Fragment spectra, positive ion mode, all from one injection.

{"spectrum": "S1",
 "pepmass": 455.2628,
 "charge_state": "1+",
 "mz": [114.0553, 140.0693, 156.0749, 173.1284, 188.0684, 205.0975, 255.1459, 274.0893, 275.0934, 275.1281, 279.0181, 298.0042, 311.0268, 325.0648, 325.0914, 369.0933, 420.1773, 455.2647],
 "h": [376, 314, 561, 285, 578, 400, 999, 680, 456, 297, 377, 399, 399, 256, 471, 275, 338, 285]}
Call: Fragments with one fitting formula: 114.0553 C5H8NO2+.

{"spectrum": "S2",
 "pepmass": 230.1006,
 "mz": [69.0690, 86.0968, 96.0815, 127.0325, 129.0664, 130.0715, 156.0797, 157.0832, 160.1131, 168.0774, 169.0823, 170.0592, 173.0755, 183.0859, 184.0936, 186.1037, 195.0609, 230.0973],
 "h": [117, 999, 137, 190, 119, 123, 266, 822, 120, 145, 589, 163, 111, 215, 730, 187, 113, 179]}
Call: Fragments with one fitting formula: 86.0968 C5H12N+, 69.0690 C5H9+.

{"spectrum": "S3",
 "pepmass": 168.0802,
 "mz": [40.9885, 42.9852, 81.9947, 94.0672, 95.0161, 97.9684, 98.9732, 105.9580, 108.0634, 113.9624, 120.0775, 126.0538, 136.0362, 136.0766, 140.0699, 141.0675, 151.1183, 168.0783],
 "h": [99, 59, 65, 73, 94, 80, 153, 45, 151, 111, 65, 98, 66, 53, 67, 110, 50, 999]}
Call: Losses from the precursor: CH4S to 120.0775.

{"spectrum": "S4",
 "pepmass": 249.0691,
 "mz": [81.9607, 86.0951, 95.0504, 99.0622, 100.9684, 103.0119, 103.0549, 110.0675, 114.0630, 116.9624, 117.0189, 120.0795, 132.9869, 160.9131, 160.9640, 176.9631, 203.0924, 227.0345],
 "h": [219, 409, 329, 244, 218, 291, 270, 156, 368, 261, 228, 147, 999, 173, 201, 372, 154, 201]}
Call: Losses from the precursor: C6H10O4 to 103.0119. Fragments with one fitting formula: 103.0549 C8H7+.

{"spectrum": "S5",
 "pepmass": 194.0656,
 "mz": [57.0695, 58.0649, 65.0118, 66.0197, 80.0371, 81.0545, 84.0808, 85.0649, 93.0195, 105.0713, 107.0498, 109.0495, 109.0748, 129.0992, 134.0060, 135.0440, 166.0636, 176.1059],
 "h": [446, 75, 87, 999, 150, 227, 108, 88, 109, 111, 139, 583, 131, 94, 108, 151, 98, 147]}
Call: Candidate ion formulas, none certain: C6H12NO6+ (48% of fragment height). If right, neutral C6H11NO6, [M+H]+. If C6H12NO6+: assigned ions: 109.0495 C3H9O4+, 85.0649 C5H9O+, 58.0649 C3H8N+, 57.0695 C4H9+.

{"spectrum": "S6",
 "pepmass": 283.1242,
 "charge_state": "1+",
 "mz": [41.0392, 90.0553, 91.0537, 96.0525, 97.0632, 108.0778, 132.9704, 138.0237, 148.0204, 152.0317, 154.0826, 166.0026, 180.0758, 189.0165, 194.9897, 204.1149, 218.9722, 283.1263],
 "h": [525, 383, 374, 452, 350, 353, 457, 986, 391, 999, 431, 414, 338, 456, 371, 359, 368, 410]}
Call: Losses from the precursor: C5H7NO3 to 154.0826. Fragments with one fitting formula: 91.0537 C7H7+, 90.0553 C3H8NO2+, 41.0392 C3H5+.

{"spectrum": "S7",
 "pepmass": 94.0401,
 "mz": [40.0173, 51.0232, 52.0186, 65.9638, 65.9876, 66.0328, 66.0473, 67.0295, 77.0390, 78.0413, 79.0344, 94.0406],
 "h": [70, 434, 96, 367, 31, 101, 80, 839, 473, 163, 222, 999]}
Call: Likely formula C4H3N3 ([M+H]+, ion C4H4N3+).

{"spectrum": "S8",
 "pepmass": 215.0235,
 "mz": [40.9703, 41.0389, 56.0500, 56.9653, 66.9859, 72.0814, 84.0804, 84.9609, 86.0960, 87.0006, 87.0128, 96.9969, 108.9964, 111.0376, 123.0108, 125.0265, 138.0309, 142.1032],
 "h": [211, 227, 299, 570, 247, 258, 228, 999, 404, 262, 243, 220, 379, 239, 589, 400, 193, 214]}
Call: Fragments with one fitting formula: 56.0500 C3H6N+, 41.0389 C3H5+.

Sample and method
Sample origin: Homo sapiens
Instrument: 6545 Q-TOF LC/MS
Data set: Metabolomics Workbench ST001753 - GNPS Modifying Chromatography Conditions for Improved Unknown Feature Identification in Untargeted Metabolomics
